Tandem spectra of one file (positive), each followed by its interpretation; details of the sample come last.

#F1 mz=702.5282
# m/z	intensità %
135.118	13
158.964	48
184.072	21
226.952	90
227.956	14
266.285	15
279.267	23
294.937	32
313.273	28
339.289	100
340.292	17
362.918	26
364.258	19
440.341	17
By mass alone: 135.118 C10H15+. RT 2124 s.

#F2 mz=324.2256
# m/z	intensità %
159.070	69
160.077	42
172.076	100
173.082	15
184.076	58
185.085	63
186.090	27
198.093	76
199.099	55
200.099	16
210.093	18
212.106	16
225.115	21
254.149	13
No confident match or formula. RT 2091 s.

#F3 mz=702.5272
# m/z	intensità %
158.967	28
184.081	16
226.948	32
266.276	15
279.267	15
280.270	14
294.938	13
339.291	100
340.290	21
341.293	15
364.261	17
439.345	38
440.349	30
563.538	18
No confident match or formula. RT 1946 s.

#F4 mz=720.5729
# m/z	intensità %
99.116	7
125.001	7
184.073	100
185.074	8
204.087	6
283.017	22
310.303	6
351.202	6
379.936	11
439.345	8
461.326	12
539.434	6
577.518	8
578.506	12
Formula candidates: C43H79NO5P+ (82% of fragment height). By mass alone: 99.116 C7H15+. RT 3100 s.

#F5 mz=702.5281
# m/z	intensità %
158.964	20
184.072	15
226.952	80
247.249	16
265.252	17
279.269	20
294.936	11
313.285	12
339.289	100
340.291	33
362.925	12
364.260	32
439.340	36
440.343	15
No annotation. RT 2085 s.

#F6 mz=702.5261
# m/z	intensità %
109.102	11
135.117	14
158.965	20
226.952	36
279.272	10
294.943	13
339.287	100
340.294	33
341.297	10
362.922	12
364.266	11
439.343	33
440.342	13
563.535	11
By mass alone: 135.117 C10H15+, 109.102 C8H13+. RT 1923 s.

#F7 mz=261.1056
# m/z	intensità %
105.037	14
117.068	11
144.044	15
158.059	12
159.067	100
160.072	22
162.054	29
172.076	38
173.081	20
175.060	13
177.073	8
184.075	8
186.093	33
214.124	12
Formula candidates: C14H17N2OS+ (67% of fragment height). RT 1579 s.

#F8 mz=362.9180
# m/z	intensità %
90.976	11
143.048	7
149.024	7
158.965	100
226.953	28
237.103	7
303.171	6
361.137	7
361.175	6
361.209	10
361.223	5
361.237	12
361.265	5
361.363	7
Reads as inorganic or metal-containing ion. RT 2654 s.

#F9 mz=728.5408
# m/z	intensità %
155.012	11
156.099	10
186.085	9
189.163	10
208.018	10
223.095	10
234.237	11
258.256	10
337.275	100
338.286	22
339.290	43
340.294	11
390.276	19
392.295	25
Not annotated. RT 2139 s.

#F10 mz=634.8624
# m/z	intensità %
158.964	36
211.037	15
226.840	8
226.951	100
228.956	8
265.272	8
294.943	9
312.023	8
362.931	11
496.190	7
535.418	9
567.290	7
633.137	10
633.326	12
Reads as inorganic or metal-containing ion. RT 2101 s.

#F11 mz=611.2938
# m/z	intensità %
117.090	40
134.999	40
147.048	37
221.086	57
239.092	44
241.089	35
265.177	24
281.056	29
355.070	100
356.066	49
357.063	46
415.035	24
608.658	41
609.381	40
Reads as siloxane background ion. A better scan would help confirm this. RT 2341 s.

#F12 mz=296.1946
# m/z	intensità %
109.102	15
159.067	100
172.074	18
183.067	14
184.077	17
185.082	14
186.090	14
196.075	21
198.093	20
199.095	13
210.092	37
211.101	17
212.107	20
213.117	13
By mass alone: 109.102 C8H13+. RT 1896 s.

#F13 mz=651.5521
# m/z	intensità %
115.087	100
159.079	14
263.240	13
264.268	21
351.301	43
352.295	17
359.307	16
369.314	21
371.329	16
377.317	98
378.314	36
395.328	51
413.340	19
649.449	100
By mass alone: 115.087 C5H11N2O+. RT 2309 s.

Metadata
Organism or sample type: Pseudomonas aeruginosa
Instrument: maXis
Preparation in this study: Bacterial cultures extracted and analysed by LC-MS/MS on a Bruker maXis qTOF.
Run details: strain: PAO1; genotype: wild type
Data set: Paeruginosa PAO1 - PhzF2 metabolomics
